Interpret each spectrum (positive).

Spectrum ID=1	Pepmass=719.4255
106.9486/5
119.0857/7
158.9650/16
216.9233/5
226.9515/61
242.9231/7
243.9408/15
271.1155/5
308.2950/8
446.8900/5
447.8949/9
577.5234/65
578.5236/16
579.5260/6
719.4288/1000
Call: Ion formula probably C42H64KO7+. This ion alone may not settle the call. RT 835 s.

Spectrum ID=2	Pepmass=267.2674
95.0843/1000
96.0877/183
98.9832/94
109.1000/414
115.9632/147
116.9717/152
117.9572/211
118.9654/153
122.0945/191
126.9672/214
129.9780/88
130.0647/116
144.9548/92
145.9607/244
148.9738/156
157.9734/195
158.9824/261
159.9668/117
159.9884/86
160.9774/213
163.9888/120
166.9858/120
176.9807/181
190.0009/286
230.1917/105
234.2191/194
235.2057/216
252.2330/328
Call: Ion formula probably C18H35O+. This scan alone may not settle the call. Much of the strong signal is not assigned to this ion. RT 818 s.

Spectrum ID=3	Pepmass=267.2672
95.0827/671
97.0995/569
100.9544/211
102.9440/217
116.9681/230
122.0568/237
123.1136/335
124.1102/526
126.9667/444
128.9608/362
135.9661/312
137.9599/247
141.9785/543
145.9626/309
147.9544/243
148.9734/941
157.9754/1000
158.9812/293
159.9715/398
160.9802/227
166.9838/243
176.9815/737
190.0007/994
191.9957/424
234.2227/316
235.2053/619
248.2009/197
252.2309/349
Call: Ion formula probably C18H35O+. This scan alone may not settle the call. Much of the strong signal is not assigned to this ion. RT 809 s.

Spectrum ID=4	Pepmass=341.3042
95.0835/398 = C7H11+
96.0856/20
97.0641/25 = C6H9O+
97.0985/166 = C7H13+
99.0060/112
99.1155/128 = C7H15+
103.0743/84 = C5H11O2+
109.0996/258 = C8H13+
111.0791/21 = C7H11O+
111.1170/36 = C8H15+
113.1310/27 = C8H17+
117.0172/53
117.0877/52
121.0996/18 = C9H13+
123.1160/84 = C9H15+
124.1185/20
135.1001/17 = C6H15O3+
135.1169/24 = C10H15+
137.1311/50 = C10H17+
151.1488/18
163.1490/18
167.1429/19 = C11H19O+
249.2601/19
267.2657/31 = C18H35O+
285.2802/116
286.2829/18
303.2898/47 = C18H39O3+
341.3040/1000 = C21H41O3+ (precursor)
Call: Likely the lipid MG 18:0 (C21H42O4, [M+H-H2O]+). Estimated probability 0.77. RT 817 s.

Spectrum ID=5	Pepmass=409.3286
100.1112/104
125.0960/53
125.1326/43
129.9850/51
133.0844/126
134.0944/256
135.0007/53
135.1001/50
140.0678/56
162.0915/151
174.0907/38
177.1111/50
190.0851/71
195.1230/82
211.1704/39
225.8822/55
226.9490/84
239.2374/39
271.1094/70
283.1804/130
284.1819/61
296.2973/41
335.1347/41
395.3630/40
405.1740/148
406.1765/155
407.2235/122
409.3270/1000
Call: Ion formula probably C23H46NaO4+. This ion alone may not settle the call. RT 870 s.

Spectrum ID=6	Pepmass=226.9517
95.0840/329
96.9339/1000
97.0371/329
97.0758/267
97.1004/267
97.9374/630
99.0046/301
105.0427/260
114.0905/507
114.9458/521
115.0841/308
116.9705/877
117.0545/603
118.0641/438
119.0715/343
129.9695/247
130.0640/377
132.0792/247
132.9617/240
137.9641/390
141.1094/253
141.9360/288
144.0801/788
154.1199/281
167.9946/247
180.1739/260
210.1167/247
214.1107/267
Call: Unknown. RT 869 s.

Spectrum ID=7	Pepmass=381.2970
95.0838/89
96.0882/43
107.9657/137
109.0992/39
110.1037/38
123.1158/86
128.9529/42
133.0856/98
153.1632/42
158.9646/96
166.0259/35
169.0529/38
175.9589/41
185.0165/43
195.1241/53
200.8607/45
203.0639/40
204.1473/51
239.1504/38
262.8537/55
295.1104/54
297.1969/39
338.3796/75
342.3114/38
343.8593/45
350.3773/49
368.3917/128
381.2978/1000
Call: Ion formula probably C21H42NaO4+. This ion alone may not settle the call. RT 815 s.

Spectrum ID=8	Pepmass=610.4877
133.0846/69
177.1129/25
311.2941/1000 = C20H39O2+
312.2976/164
313.3009/24
329.2428/44 = C22H33O2+
415.2512/11
593.4614/50 = C32H65O9+
594.4661/14
610.4884/46 = C32H68NO9+ (precursor)
Call: Tentatively CCCCCCCCCCCCCCCCCC(=O)OCCOCCOCCOCCOCCOCCOCCO or a related isomer (C32H64O9, [M+NH4]+). Estimated probability 0.58. RT 850 s.
Ranked candidates for C32H64O9 [M+NH4]+: 0.58 CCCCCCCCCCCCCCCCCC(=O)OCCOCCOCCOCCOCCOCCOCCO | 0.42 not listed

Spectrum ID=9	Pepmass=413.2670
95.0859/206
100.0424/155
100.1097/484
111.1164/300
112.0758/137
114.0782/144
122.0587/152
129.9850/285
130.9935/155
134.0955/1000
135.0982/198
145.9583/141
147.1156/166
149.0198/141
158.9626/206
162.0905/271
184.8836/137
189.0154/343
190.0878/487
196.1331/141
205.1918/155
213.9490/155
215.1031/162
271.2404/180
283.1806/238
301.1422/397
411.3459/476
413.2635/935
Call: Ion formula C24H38NaO4+; adduct and structure open. This scan alone may not settle the call. RT 857 s.

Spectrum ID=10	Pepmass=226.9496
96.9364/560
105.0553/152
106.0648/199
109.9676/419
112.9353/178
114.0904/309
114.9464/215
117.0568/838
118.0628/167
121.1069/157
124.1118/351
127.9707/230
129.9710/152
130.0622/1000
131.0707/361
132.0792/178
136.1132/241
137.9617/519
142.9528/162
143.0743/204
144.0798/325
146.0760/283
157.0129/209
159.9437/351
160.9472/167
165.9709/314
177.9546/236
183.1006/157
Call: Not annotated. RT 862 s.

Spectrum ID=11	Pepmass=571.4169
129.9862/11
133.0845/33
141.1148/6
158.9622/32
177.1129/6
178.1166/9
184.8919/6
185.0778/17
195.1281/7
207.1123/7
226.9509/38
227.9542/6
283.1736/8 = C12H27O7+
283.8282/6
300.2537/7
311.2916/59 = C20H39O2+
312.2984/146
313.3004/18
362.9229/8
371.2270/10
372.1350/6
372.2285/8
507.4036/9
531.2941/7
551.4407/11
553.3489/7
569.4106/7
571.4188/1000 = C30H60NaO8+ (precursor)
Call: Likely formula C30H60O8 ([M+Na]+, ion C30H60NaO8+). Estimated probability 0.73. RT 851 s.
Ranked candidates for C30H60O8 [M+Na]+: 0.34 CCCCCCCCCCCCCCCCCC(=O)OCCOCCOCCOCCOCCOCCO | 0.66 not listed

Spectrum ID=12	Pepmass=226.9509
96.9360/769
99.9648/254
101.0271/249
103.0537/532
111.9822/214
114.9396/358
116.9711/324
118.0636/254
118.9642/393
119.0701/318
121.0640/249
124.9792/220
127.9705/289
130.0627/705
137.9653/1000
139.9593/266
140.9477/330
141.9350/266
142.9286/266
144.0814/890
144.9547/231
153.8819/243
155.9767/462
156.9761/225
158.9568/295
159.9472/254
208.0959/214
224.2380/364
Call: No confident match or formula. RT 797 s.

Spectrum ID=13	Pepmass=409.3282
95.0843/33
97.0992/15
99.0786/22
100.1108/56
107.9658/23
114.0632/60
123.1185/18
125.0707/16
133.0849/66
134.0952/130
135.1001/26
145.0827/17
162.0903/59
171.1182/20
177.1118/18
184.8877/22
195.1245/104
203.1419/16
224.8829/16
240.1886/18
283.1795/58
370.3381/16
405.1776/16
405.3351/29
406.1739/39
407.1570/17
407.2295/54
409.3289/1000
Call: Ion formula C23H46NaO4+; adduct and structure open. This ion alone may not settle the call. RT 872 s.

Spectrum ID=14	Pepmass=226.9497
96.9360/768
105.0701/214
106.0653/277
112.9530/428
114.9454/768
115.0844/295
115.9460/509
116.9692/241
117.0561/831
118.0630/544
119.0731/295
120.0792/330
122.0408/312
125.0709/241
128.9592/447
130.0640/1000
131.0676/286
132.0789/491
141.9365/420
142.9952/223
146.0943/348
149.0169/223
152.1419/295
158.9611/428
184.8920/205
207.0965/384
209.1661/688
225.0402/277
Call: Unknown. RT 876 s.

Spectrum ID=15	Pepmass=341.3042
95.0837/469 = C7H11+
97.0626/25 = C6H9O+
97.0997/150 = C7H13+
99.1145/92 = C7H15+
103.0735/60 = C5H11O2+
107.0837/24 = C8H11+
109.0996/176 = C8H13+
110.1021/18
111.0798/26 = C7H11O+
111.1158/67 = C8H15+
113.1310/36 = C8H17+
117.0886/24 = C6H13O2+
123.1162/105 = C9H15+
125.0949/23 = C8H13O+
125.1300/20 = C9H17+
127.1481/18
131.1036/17
139.1107/28 = C9H15O+
149.1308/18
151.1472/22 = C11H19+
153.1269/23 = C10H17O+
159.1395/20
173.1550/20
267.2682/36 = C18H35O+
285.2778/136 = C18H37O2+
286.2817/23
303.2890/20 = C18H39O3+
341.3049/1000 = C21H41O3+ (precursor)
Call: Likely the lipid MG 18:0 (C21H42O4, [M+H-H2O]+). Estimated probability 0.81. RT 808 s.

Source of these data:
Species: Xenorhabdus
MS platform: impact
Preparation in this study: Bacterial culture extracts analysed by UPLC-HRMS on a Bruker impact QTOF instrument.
Study: Xenorhabdus Photorhabdus GoetheUni
